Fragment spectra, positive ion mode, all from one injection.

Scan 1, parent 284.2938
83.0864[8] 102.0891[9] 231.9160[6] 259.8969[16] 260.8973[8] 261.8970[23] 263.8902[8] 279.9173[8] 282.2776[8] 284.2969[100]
Tentative composition C18H38NO+. A better scan would help confirm this. RT 7.0 min.

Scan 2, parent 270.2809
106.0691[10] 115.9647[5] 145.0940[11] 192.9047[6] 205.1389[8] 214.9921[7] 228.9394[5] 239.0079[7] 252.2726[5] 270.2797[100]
Tentative composition C17H36NO+. A better scan would help confirm this. RT 8.3 min.

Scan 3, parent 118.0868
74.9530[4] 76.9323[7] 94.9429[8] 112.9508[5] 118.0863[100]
Tentative composition C5H12NO2+. A better scan would help confirm this. RT 7.9 min.

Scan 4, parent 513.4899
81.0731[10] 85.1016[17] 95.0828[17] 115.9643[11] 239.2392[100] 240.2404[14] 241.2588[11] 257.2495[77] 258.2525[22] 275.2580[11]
Tentative composition C32H65O4+. RT 7.4 min.
Annotated peaks: 275.2580: C16H35O3+ | 257.2495: C16H33O2+ | 239.2392: C16H31O+ | 85.1016: C6H13+

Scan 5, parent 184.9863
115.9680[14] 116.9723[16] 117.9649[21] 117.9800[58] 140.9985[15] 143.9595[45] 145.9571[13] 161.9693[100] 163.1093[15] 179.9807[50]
Reads as inorganic or metal-containing ion. RT 8.0 min.

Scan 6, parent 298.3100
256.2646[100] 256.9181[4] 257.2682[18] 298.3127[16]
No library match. Candidate ion formulas, none certain: C19H40NO+ (score 0.52, explains 33%). If right, neutral C19H39NO, [M+H]+. Mass differences fit C3H6 to 256.2646. RT 8.0 min.

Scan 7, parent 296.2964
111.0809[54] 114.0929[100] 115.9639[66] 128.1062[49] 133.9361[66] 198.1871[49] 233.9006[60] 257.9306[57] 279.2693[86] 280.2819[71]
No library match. No formula scored well. Mass differences fit NH3 to 279.2693. RT 7.1 min.

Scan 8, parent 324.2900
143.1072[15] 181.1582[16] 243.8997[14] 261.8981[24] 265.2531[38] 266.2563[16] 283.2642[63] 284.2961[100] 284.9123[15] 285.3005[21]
Tentative composition C20H38NO2+. RT 7.6 min.
Annotated peaks: 283.2642: C18H35O2+ | 265.2531: C18H33O+ | 181.1582: C12H21O+ | 143.1072: C8H15O2+

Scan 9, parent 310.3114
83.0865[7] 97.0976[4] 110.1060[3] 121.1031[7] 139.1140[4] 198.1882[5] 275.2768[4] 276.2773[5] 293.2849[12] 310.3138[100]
Tentatively the lipid FA 20:1 amide (C20H39NO, [M+H]+). RT 7.8 min.

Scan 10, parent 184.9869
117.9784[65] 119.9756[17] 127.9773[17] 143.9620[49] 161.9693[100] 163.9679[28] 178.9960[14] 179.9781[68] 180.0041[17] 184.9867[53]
Reads as inorganic or metal-containing ion. RT 7.5 min.

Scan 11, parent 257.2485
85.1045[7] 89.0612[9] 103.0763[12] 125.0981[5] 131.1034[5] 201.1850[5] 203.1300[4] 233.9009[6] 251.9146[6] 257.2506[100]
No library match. No formula scored well. Mass differences fit C4H8 to 201.1850. RT 7.3 min.

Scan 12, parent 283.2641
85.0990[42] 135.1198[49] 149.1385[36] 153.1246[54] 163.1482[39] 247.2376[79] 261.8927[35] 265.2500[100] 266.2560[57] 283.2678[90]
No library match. No formula scored well. RT 7.7 min.

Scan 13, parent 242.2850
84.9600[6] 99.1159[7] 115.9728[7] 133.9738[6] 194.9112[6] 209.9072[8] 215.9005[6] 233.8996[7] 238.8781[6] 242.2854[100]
Tentative composition C16H36N+. RT 7.0 min.

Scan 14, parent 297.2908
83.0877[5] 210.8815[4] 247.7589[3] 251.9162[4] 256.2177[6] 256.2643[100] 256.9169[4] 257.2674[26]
Tentative composition C18H37N2O+. A better scan would help confirm this. RT 8.1 min.
Annotated peaks: 256.2643: C16H34NO+

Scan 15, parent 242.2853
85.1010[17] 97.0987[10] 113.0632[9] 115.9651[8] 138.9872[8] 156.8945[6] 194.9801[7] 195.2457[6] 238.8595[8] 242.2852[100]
Composition C16H36N+; not identified further. RT 7.5 min.

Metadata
Sample origin: Mus musculus
Mass spectrometer: Bruker impact HD (Q-TOF)
Material: serum
Time: embryonic day 17.5
Data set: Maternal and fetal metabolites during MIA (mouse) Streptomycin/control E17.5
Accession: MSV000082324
